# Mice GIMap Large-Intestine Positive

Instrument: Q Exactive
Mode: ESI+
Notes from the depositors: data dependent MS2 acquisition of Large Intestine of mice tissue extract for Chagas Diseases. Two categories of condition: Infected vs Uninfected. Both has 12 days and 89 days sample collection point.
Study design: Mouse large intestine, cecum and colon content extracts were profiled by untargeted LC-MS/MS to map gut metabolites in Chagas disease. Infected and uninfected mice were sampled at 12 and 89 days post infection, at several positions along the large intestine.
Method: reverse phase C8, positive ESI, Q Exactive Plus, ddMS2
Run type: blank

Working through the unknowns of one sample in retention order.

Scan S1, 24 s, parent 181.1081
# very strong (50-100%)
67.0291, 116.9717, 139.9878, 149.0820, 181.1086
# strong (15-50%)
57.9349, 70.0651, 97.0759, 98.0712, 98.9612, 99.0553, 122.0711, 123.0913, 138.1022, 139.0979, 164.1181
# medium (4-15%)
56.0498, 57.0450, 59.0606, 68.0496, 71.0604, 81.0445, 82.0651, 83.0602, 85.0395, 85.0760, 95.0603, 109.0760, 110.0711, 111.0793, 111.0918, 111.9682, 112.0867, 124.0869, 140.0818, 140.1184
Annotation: Likely formula C8H12N4O ([M+H]+, ion C8H13N4O+).
Fragment ions: 56.0498: C3H6N+ | 57.0450: C2H5N2+ | 59.0606: C2H7N2+ | 67.0291: C3H3N2+ | 68.0496: C4H6N+ | 70.0651: C4H8N+ | 71.0604: C3H7N2+ | 81.0445: C4H5N2+ | 82.0651: C5H8N+ | 83.0602: C4H7N2+ | 85.0395: C3H5N2O+ | 85.0760: C4H9N2+ | 95.0603: C5H7N2+ | 97.0759: C5H9N2+ | 98.0712: C4H8N3+ | 99.0553: C4H7N2O+ | 109.0760: C6H9N2+ | 110.0711: C5H8N3+ | 111.0918: C6H11N2+ | 112.0867: C5H10N3+ | 122.0711: C6H8N3+ | 123.0913: C7H11N2+ | 124.0869: C6H10N3+ | 138.1022: C7H12N3+ | 139.0979: C6H11N4+ | 140.0818: C6H10N3O+ | 149.0820: C7H9N4+ | 181.1086: C8H13N4O+ precursor

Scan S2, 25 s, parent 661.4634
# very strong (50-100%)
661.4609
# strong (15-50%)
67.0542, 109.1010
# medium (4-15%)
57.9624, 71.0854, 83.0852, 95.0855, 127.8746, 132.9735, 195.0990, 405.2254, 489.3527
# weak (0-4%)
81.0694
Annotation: Ion formula probably C37H66NaO8+.
Fragment ions: 67.0542: C5H7+ | 71.0854: C5H11+ | 81.0694: C6H9+ | 83.0852: C6H11+ | 95.0855: C7H11+ | 109.1010: C8H13+ | 132.9735: CH2NaO6+ | 195.0990: C9H16NaO3+ | 405.2254: C21H34NaO6+ | 489.3527: C28H50NaO5+ | 661.4609: C37H66NaO8+ precursor

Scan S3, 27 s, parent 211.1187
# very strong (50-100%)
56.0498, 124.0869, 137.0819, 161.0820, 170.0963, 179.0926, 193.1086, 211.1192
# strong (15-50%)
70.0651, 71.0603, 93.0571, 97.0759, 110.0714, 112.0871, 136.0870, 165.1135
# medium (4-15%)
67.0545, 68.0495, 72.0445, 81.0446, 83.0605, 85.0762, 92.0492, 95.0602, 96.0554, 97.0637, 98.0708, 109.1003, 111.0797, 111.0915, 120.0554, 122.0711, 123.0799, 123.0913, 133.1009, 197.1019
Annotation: Likely formula C9H14N4O2 ([M+H]+, ion C9H15N4O2+).
Fragment ions: 56.0498: C3H6N+ | 67.0545: C5H7+ | 68.0495: C4H6N+ | 70.0651: C4H8N+ | 71.0603: C3H7N2+ | 72.0445: C3H6NO+ | 81.0446: C4H5N2+ | 83.0605: C4H7N2+ | 85.0762: C4H9N2+ | 92.0492: C6H6N+ | 93.0571: C6H7N+• | 95.0602: C5H7N2+ | 96.0554: C4H6N3+ | 97.0759: C5H9N2+ | 98.0708: C4H8N3+ | 110.0714: C5H8N3+ | 111.0797: C7H11O+ | 111.0915: C6H11N2+ | 112.0871: C5H10N3+ | 120.0554: C6H6N3+ | 122.0711: C6H8N3+ | 123.0913: C7H11N2+ | 124.0869: C6H10N3+ | 136.0870: C7H10N3+ | 137.0819: C6H9N4+ | 161.0820: C8H9N4+ | 165.1135: C8H13N4+ | 179.0926: C8H11N4O+ | 193.1086: C9H13N4O+ | 211.1192: C9H15N4O2+ precursor

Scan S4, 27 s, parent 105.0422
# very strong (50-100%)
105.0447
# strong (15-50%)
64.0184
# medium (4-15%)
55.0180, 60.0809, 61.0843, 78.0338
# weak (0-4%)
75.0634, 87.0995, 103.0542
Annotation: Formula: undetermined. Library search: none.

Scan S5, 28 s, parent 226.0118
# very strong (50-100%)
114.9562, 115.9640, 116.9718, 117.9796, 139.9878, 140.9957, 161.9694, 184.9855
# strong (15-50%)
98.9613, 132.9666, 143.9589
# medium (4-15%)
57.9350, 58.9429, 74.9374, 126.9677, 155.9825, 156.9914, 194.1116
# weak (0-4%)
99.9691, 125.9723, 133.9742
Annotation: Likely inorganic or metal-containing ion.

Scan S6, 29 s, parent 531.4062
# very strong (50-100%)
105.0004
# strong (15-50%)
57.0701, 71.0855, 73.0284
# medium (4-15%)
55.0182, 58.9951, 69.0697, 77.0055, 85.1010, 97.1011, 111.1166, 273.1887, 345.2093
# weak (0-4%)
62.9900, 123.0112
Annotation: Likely CCCCCCCCCCCCOC(=O)CCSCCC(=O)OCCCCCCC(O)CCCCC or a close isomer (C30H58O5S, [M+H]+).
Possible structures for C30H58O5S [M+H]+ (probability): Didodecyl 3,3'-sulphinylbispropionate, CCCCCCCCCCCCOC(=O)CC[S+]([O-])CCC(=O)OCCCCCCCCCCCC: 30% | CCCCCCCCCCCCOC(=O)CCSCCC(=O)OCCCCCCC(O)CCCCC: 5% | CCCCCCCCCCCCOC(=O)CCSCC(O)C(=O)OCCCCCCCCCCCC: 4% | CC(C)CCCCCCCCCOC(=O)CC[S+]([O-])CCC(=O)OCCCCCCCCCC(C)C (in silico): 3% | CCCCCCCCCCCCOC(=O)CCSCCC(=O)OCCCCCCCCCCCCO (in silico): 3% | not listed: 55%
Fragment ions: 55.0182: C3H3O+ | 57.0701: C4H9+ | 58.9951: C2H3S+ | 69.0697: C5H9+ | 71.0855: C5H11+ | 73.0284: C3H5O2+ | 77.0055: C2H5OS+ | 85.1010: C6H13+ | 97.1011: C7H13+ | 105.0004: C3H5O2S+ | 111.1166: C8H15+ | 273.1887: C15H29O2S+ | 345.2093: C18H33O4S+

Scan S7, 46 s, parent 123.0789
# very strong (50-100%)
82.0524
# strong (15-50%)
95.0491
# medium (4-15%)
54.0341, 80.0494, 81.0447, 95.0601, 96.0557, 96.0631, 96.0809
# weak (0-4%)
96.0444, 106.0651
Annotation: Small ions: 95.0601 C5H7N2+, 95.0491 C6H7O+, 81.0447 C4H5N2+, 80.0494 C5H6N+, 54.0341 C3H4N+. Formula: undetermined. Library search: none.

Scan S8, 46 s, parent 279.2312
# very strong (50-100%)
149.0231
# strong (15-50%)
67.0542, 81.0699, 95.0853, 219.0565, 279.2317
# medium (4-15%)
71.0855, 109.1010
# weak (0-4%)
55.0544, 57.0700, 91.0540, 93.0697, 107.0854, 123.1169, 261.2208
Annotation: Composition C18H31O2+; not identified further.

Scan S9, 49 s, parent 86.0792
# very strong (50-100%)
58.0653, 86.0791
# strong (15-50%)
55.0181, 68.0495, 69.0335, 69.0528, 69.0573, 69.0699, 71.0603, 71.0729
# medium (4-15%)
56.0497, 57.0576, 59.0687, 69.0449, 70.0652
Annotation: Likely formula C4H8N2 ([M+H]+, ion C4H9N2+). The selected precursor is its M+1 isotope peak.

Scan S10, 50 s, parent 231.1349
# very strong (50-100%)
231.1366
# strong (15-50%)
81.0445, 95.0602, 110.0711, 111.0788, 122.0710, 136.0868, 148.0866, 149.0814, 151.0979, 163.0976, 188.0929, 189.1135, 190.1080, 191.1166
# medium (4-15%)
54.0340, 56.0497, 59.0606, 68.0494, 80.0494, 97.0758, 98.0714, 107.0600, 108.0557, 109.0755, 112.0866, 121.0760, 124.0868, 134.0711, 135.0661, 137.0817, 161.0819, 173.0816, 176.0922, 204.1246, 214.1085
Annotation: Mass differences fit NH3 to 214.1085, HCN to 204.1246. Formula candidates: C11H15N6+ (100% of fragment height). If C11H15N6+: fragment formulas: 214.1085 C11H12N5+, 204.1246 C10H14N5+, 190.1080 C9H12N5+, 189.1135 C10H13N4+, 188.0929 C9H10N5+, 176.0922 C8H10N5+, 173.0816 C9H9N4+, 163.0976 C8H11N4+, 161.0819 C8H9N4+, 151.0979 C7H11N4+, 149.0814 C7H9N4+, 148.0866 C8H10N3+, 137.0817 C6H9N4+, 136.0868 C7H10N3+, 135.0661 C6H7N4+, 134.0711 C7H8N3+, 124.0868 C6H10N3+, 122.0710 C6H8N3+, 121.0760 C7H9N2+, 112.0866 C5H10N3+, 110.0711 C5H8N3+, 109.0755 C6H9N2+, 108.0557 C5H6N3+, 107.0600 C6H7N2+, 98.0714 C4H8N3+, 97.0758 C5H9N2+, 95.0602 C5H7N2+, 81.0445 C4H5N2+, 80.0494 C5H6N+, 68.0494 C4H6N+, 59.0606 C2H7N2+, 56.0497 C3H6N+, 54.0340 C3H4N+. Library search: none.

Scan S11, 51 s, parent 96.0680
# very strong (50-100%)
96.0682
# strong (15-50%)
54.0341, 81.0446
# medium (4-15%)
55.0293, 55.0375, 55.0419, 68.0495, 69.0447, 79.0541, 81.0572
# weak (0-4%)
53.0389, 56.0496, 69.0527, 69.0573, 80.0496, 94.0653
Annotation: Small ions: 81.0446 C4H5N2+, 80.0496 C5H6N+, 69.0447 C3H5N2+, 68.0495 C4H6N+, 56.0496 C3H6N+, 55.0293 C2H3N2+, 54.0341 C3H4N+, 53.0389 C4H5+. Formula: undetermined. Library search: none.

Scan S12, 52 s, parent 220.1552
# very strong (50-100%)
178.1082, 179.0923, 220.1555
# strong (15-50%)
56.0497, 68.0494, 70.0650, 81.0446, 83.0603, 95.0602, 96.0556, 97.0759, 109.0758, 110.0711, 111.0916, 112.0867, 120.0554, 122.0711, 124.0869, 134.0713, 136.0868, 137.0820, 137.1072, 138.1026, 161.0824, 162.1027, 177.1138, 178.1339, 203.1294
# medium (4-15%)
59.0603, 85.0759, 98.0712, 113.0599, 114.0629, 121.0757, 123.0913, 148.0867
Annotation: Ion formula probably C11H18N5+.
Fragment ions: 56.0497: C3H6N+ | 59.0603: C2H7N2+ | 68.0494: C4H6N+ | 70.0650: C4H8N+ | 81.0446: C4H5N2+ | 83.0603: C4H7N2+ | 85.0759: C4H9N2+ | 95.0602: C5H7N2+ | 96.0556: C4H6N3+ | 97.0759: C5H9N2+ | 98.0712: C4H8N3+ | 109.0758: C6H9N2+ | 110.0711: C5H8N3+ | 111.0916: C6H11N2+ | 112.0867: C5H10N3+ | 120.0554: C6H6N3+ | 121.0757: C7H9N2+ | 122.0711: C6H8N3+ | 123.0913: C7H11N2+ | 124.0869: C6H10N3+ | 134.0713: C7H8N3+ | 136.0868: C7H10N3+ | 137.0820: C6H9N4+ | 137.1072: C8H13N2+ | 138.1026: C7H12N3+ | 148.0867: C8H10N3+ | 161.0824: C8H9N4+ | 162.1027: C9H12N3+ | 178.1082: C8H12N5+ | 178.1339: C10H16N3+ | 203.1294: C11H15N4+ | 220.1555: C11H18N5+ precursor

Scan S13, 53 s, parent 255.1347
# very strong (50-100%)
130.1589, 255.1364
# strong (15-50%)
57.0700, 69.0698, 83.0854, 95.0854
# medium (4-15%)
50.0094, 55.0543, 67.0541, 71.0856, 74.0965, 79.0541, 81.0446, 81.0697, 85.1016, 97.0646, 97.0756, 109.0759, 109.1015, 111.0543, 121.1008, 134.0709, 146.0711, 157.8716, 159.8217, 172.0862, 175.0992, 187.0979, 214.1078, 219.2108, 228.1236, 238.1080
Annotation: Small ions: 172.0862 C10H10N3+, 146.0711 C8H8N3+, 134.0709 C7H8N3+, 121.1008 C9H13+, 109.1015 C8H13+, 109.0759 C6H9N2+, 97.0756 C5H9N2+, 97.0646 C6H9O+, 95.0854 C7H11+, 85.1016 C6H13+, 83.0854 C6H11+, 81.0697 C6H9+, 81.0446 C4H5N2+, 79.0541 C6H7+, 74.0965 C4H12N+, 71.0856 C5H11+, 69.0698 C5H9+, 67.0541 C5H7+, 57.0700 C4H9+, 55.0543 C4H7+. Formula: undetermined. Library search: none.

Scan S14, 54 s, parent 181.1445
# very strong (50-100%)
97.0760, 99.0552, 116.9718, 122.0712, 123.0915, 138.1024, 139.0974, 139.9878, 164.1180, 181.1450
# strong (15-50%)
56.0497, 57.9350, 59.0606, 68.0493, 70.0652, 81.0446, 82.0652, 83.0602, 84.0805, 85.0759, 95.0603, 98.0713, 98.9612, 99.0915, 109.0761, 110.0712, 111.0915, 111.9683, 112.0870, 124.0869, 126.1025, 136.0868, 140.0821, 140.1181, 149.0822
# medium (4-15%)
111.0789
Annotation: Ion formula probably C9H17N4+.
Fragment ions: 56.0497: C3H6N+ | 59.0606: C2H7N2+ | 68.0493: C4H6N+ | 70.0652: C4H8N+ | 81.0446: C4H5N2+ | 82.0652: C5H8N+ | 83.0602: C4H7N2+ | 84.0805: C5H10N+ | 85.0759: C4H9N2+ | 95.0603: C5H7N2+ | 97.0760: C5H9N2+ | 98.0713: C4H8N3+ | 99.0915: C5H11N2+ | 109.0761: C6H9N2+ | 110.0712: C5H8N3+ | 111.0915: C6H11N2+ | 112.0870: C5H10N3+ | 122.0712: C6H8N3+ | 123.0915: C7H11N2+ | 124.0869: C6H10N3+ | 126.1025: C6H12N3+ | 136.0868: C7H10N3+ | 138.1024: C7H12N3+ | 139.0974: C6H11N4+ | 140.1181: C7H14N3+ | 164.1180: C9H14N3+ | 181.1450: C9H17N4+ precursor

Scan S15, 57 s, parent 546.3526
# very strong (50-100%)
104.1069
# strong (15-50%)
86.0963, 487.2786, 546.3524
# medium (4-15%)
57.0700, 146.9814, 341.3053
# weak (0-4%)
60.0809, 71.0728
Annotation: Likely formula C26H54NO7P ([M+Na]+, ion C26H54NNaO7P+). Likely class: Glycerophospholipids.
Fragment ions: 57.0700: C4H9+ | 86.0963: C5H12N+ | 104.1069: C5H14NO+ | 146.9814: C2H5NaO4P+ | 341.3053: C21H41O3+ | 487.2786: C23H45NaO7P+ | 546.3524: C26H54NNaO7P+ precursor

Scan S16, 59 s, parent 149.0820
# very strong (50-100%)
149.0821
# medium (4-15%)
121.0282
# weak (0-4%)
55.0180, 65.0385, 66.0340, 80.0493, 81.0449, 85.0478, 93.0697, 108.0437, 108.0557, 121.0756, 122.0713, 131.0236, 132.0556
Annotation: Composition C7H9N4+; not identified further.
Fragment ions: 65.0385: C5H5+ | 66.0340: C4H4N+ | 80.0493: C5H6N+ | 81.0449: C4H5N2+ | 108.0437: C4H4N4+• | 108.0557: C5H6N3+ | 122.0713: C6H8N3+ | 132.0556: C7H6N3+ | 149.0821: C7H9N4+ precursor
